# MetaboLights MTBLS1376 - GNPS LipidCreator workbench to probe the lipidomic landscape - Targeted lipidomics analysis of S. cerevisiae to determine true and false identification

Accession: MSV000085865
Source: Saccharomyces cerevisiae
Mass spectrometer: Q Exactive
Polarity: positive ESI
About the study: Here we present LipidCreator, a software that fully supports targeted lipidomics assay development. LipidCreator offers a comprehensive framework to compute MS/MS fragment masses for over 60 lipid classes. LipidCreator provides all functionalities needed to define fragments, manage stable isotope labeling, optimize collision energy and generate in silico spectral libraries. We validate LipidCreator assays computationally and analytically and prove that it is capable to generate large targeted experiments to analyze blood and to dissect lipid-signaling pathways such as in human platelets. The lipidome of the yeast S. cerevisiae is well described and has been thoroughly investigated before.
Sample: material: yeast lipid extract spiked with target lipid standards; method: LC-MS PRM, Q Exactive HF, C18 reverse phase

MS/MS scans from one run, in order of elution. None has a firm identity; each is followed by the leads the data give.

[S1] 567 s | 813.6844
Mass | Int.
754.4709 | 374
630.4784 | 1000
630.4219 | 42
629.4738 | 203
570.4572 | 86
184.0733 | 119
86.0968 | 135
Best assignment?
Best ion formula, uncertain: C47H94N2O6P+.

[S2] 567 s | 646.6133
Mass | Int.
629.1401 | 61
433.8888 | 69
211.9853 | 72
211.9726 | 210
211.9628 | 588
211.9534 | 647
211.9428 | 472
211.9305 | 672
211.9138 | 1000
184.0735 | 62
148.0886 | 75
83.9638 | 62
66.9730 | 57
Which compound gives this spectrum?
Likely inorganic or metal-containing ion.

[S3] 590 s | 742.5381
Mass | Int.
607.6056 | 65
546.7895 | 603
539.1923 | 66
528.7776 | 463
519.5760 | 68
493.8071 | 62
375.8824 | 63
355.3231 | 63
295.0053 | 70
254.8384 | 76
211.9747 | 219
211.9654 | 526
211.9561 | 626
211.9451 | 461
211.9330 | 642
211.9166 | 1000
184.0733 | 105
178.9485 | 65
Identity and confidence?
Best ion formula, uncertain: C41H77NO8P+. This scan alone may not settle the call. Much of the strong signal is not assigned to this ion.

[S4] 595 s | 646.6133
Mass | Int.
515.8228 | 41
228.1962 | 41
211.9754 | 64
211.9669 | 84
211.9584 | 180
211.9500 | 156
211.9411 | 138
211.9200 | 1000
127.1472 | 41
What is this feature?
Likely inorganic or metal-containing ion.

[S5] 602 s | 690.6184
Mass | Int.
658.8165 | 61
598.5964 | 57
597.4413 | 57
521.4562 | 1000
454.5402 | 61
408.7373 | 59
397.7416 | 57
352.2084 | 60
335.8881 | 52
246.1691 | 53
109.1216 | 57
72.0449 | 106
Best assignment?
Likely inorganic or metal-containing ion. This scan alone may not settle the call.

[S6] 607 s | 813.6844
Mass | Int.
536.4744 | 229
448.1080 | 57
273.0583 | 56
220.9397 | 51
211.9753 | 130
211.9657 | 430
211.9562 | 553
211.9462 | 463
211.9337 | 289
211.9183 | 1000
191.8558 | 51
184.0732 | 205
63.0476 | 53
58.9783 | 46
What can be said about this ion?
Best ion formula, uncertain: C47H94N2O6P+. This scan alone may not settle the call. Much of the strong signal is not assigned to this ion.

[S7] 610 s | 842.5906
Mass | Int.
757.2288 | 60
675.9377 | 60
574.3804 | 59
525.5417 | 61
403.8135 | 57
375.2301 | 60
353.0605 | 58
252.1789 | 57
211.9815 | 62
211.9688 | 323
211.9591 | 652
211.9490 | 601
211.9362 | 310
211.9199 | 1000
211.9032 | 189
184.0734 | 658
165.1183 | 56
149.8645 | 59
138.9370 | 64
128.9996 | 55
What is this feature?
Best ion formula, uncertain: C46H85NO10P+. This scan alone may not settle the call.

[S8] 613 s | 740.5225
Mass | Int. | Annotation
730.1147 | 52 | 
712.9070 | 175 | 
571.4633 | 56 | 
549.4802 | 75 | 
444.7257 | 44 | 
443.3188 | 46 | 
288.7336 | 47 | 
217.9537 | 45 | 
194.0071 | 70 | 
193.0073 | 75 | 
192.0030 | 1000 | 
184.0735 | 225 | C5H15NO4P+
137.9830 | 42 | 
120.9658 | 49 | 
64.9529 | 42 | 
60.9303 | 46 | 
Best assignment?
Best ion formula, uncertain: C41H75NO8P+.

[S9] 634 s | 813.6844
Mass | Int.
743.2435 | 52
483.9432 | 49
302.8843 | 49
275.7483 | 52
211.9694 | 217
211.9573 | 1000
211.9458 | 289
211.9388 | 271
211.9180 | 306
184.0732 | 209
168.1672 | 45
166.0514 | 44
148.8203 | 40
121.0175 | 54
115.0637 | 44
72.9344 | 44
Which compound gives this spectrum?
Best ion formula, uncertain: C47H94N2O6P+. Much of the strong signal is not assigned to this ion.

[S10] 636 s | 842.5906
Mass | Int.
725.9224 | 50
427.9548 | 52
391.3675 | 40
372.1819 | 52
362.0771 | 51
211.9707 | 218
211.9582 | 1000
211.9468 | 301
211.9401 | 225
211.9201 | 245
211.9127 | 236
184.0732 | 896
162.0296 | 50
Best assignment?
Best ion formula, uncertain: C46H85NO10P+. This scan alone may not settle the call.

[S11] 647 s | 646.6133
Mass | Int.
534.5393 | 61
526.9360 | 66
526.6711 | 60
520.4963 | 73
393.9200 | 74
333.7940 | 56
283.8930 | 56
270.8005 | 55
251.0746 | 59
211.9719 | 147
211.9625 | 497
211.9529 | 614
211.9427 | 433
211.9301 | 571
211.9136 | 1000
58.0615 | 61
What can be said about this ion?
Likely inorganic or metal-containing ion.

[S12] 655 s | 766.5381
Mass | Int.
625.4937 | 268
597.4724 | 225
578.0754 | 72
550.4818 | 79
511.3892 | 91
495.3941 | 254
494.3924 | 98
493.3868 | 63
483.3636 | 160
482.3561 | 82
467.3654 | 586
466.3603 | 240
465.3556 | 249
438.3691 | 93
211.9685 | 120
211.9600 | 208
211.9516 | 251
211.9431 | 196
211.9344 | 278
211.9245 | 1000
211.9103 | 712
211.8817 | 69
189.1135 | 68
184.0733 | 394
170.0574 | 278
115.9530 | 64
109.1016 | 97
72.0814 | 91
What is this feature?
Best ion formula, uncertain: C43H77NO8P+.

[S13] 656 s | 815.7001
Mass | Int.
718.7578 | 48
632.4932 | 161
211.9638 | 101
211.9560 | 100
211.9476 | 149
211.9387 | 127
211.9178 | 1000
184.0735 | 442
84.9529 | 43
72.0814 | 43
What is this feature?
Ion formula C47H96N2O6P+; adduct and structure open. Much of the strong signal is not assigned to this ion.

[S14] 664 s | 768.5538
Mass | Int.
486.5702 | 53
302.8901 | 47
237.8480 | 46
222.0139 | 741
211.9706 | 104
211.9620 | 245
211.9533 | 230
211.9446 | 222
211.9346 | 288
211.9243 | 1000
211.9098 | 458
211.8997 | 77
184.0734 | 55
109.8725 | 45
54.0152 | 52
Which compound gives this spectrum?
Best ion formula, uncertain: C43H79NO8P+. Much of the strong signal is not assigned to this ion.

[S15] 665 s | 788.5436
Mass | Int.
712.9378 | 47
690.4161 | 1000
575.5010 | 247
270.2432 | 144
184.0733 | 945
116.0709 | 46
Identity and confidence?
Ion formula C42H79NO10P+; adduct and structure open. This scan alone may not settle the call.

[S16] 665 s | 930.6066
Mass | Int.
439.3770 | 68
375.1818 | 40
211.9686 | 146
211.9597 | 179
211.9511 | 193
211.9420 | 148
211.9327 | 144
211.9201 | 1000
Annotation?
Best ion formula, uncertain: C49H89NO13P+. This scan alone may not settle the call. Much of the strong signal is not assigned to this ion.

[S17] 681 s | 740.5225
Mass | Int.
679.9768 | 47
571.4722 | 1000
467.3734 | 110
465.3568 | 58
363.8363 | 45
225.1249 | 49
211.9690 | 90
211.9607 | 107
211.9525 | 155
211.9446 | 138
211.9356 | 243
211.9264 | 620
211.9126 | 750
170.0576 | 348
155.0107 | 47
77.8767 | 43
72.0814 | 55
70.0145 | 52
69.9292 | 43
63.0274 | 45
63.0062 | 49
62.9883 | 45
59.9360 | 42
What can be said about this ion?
Ion C41H75NO8P+, likely [M+H]+ of C41H74NO8P; structure open. Much of the strong signal is not assigned to this ion.

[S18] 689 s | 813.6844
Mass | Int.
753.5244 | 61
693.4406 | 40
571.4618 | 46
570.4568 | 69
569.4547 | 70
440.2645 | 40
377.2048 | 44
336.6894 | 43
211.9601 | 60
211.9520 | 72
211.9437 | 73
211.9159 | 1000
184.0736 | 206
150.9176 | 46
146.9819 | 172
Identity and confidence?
Ion formula C47H94N2O6P+; adduct and structure open. Much of the strong signal is not assigned to this ion.

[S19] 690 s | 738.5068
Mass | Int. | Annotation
712.5442 | 90 | 
633.7847 | 45 | 
597.4888 | 57 | C39H65O4+
553.5014 | 261 | 
552.4980 | 162 | C34H66NO4+
551.4951 | 202 | 
550.4918 | 41 | 
549.4871 | 1000 | C35H65O4+
314.7545 | 48 | 
187.1353 | 41 | 
What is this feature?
A weak lead: PE 36:5, C41H72NO8P, [M+H]+.
